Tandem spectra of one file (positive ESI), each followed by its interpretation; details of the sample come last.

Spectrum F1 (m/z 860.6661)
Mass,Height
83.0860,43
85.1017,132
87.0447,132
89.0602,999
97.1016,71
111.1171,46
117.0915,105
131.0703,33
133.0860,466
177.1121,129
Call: Main product ions: 133.0860 C6H13O3+, 89.0602 C4H9O2+. Tentatively CCCCCCCCCCCCCCCCCCOCCOCCOCCOCCOCCOCCOCCOCCOCCOCCOCCOCCOCCO or a related isomer (C44H90O14, [M+NH4]+). Likely class: Organooxygen compounds. Elutes at 12.3 min.
Structure candidates for C44H90O14 [M+NH4]+, most likely first: CCCCCCCCCCCCCCCCCCOCCOCCOCCOCCOCCOCCOCCOCCOCCOCCOCCOCCOCCO (0.60); not listed (0.40)

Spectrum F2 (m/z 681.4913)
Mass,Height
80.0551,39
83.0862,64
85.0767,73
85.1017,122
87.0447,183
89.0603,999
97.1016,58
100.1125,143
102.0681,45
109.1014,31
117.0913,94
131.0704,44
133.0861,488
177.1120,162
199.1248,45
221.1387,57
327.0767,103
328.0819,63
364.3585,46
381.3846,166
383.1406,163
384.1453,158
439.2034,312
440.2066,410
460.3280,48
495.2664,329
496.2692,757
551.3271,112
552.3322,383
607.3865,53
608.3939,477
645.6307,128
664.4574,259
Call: Low-mass fragments fit 133.0861 C6H13O3+, 89.0603 C4H9O2+, 87.0447 C4H7O2+. No formula scored well. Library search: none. Elutes at 12.4 min.

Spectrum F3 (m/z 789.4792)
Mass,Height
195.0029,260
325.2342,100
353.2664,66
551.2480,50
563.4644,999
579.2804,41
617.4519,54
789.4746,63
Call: A weak lead: SQDG 30:0, C39H74O12S, [M+Na]+. Elutes at 13.0 min.

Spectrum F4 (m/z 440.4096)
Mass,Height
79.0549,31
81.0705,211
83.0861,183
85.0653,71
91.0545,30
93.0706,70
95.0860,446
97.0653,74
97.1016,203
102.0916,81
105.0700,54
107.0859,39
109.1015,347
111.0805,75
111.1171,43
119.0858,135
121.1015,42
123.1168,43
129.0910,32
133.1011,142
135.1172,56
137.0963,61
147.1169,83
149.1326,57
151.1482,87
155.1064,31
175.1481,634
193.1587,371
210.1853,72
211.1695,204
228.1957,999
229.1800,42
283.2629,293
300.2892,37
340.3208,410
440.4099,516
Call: Tentative composition C27H54NO3+. This scan alone may not settle the call. Elutes at 12.7 min.

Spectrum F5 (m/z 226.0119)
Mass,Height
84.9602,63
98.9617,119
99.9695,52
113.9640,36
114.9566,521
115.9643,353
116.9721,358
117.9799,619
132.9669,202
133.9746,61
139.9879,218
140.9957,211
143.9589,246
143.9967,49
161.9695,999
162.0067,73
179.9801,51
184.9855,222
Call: Reads as inorganic or metal-containing ion. Elutes at 13.1 min.

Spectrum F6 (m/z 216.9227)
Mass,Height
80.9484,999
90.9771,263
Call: Reads as inorganic or metal-containing ion. Elutes at 13.1 min.

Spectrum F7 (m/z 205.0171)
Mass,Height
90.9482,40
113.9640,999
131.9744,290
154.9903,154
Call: Reads as inorganic or metal-containing ion. Elutes at 13.1 min.

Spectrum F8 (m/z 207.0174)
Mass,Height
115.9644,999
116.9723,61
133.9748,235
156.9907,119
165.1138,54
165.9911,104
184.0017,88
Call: Reads as inorganic or metal-containing ion. This scan alone may not settle the call. Elutes at 13.1 min.

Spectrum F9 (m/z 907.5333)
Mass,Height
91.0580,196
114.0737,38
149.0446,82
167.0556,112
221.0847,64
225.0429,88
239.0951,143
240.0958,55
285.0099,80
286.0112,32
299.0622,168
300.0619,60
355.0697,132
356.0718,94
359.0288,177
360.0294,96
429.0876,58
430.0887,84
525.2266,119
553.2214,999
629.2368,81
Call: Tentatively Pheophytin-b, C=Cc1c(C)c2cc3nc(c4c5[nH]c(cc6nc(cc1[nH]2)C(C=O)=C6CC)c(C)c5C(=O)C4C(=O)OC)C(CCC(=O)OCC=C(C)CCCC(C)CCCC(C)CCCC(C)C)C3C or a related isomer (C55H72N4O6, [M+Na]+). Likely class: Tetrapyrroles and derivatives. This ion alone may not settle the call. Elutes at 13.0 min.

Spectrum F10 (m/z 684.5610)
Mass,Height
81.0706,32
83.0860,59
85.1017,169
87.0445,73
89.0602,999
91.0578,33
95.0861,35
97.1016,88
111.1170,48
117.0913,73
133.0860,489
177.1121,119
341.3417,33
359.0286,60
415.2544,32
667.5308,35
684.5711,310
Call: Fragments: 117.0913 C6H13O2+, 97.1016 C7H13+, 87.0445 C4H7O2+, 85.1017 C6H13+. Likely CCCCCCCCCCCCCCCCCCOCCOCCOCCOCCOCCOCCOCCOCCOCCO or a close isomer (C36H74O10, [M+NH4]+). Likely class: Organooxygen compounds. Elutes at 12.3 min.
Structure candidates for C36H74O10 [M+NH4]+, most likely first: CCCCCCCCCCCCCCCCCCOCCOCCOCCOCCOCCOCCOCCOCCOCCO (0.71); not listed (0.29)

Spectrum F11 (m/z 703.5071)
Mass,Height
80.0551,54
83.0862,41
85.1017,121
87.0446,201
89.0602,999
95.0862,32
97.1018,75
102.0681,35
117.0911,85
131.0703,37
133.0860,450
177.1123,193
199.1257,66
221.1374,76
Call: Low-mass fragments fit 133.0860 C6H13O3+, 89.0602 C4H9O2+, 87.0446 C4H7O2+. No formula scored well. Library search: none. Elutes at 12.4 min.

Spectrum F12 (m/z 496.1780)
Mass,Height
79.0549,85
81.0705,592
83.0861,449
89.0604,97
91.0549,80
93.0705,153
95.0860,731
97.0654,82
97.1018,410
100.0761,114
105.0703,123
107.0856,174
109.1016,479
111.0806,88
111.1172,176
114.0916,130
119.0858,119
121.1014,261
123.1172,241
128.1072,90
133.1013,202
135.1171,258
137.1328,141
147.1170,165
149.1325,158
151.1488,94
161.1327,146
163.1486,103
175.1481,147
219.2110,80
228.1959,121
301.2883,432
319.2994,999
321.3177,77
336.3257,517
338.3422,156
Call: Low-mass fragments fit 109.1016 C8H13+, 95.0860 C7H11+, 81.0705 C6H9+. No formula scored well. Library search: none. Elutes at 12.4 min.

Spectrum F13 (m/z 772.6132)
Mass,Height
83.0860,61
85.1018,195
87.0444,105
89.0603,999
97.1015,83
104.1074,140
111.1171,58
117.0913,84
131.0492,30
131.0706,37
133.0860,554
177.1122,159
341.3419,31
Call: Peaks explained: 133.0860 C6H13O3+, 89.0603 C4H9O2+. Tentatively CCCCCCCCCCCCCCCCCCOCCOCCOCCOCCOCCOCCOCCOCCOCCOCCOCCO or a related isomer (C40H82O12, [M+NH4]+). Likely class: Organooxygen compounds. Elutes at 12.3 min.
Structure candidates for C40H82O12 [M+NH4]+, most likely first: CCCCCCCCCCCCCCCCCCOCCOCCOCCOCCOCCOCCOCCOCCOCCOCCOCCO (0.51); not listed (0.49)

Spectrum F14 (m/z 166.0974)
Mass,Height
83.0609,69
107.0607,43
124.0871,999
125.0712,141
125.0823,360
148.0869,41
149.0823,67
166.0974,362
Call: Mass differences fit C2H2O to 124.0871. Peaks explained: 148.0869 C8H10N3+, 125.0712 C6H9N2O+, 124.0871 C6H10N3+, 107.0607 C6H7N2+, 83.0609 C4H7N2+. Ion C8H12N3O+, likely [M+H]+ of C8H11N3O; structure open. Elutes at 12.6 min.
Structure candidates for C8H11N3O [M+H]+, most likely first: N-(2,5-dimethylpyrimidin-4-yl)acetamide, CC(=O)Nc1nc(C)ncc1C (in silico) (0.09); CC(=O)Nc1cnc(C)nc1C (in silico) (0.04); CC(=O)Nc1nc(C)cnc1C (in silico) (0.04); not listed (0.83)

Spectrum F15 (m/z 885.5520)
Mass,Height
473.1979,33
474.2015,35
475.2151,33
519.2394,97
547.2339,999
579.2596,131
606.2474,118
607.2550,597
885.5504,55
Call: Fragments: 607.2550 C35H35N4O6+, 547.2339 C33H31N4O4+, 519.2394 C32H31N4O3+. Tentatively Pheophytin-b, C=Cc1c(C)c2cc3nc(c4c5[nH]c(cc6nc(cc1[nH]2)C(C=O)=C6CC)c(C)c5C(=O)C4C(=O)OC)C(CCC(=O)OCC=C(C)CCCC(C)CCCC(C)CCCC(C)C)C3C or a related isomer (C55H72N4O6, [M+H]+). Likely class: Tetrapyrroles and derivatives. Elutes at 12.9 min.
Structure candidates for C55H72N4O6 [M+H]+, most likely first: Pheophytin-b, C=Cc1c(C)c2cc3nc(c4c5[nH]c(cc6nc(cc1[nH]2)C(C=O)=C6CC)c(C)c5C(=O)C4C(=O)OC)C(CCC(=O)OCC=C(C)CCCC(C)CCCC(C)CCCC(C)C)C3C (0.67); not listed (0.33)

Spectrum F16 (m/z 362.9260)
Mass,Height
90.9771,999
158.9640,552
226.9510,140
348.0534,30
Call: Likely salt cluster ion: C5H5O10Na6+. Elutes at 12.9 min.

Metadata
Acquired on: Q Exactive
Run type: blank
Dataset: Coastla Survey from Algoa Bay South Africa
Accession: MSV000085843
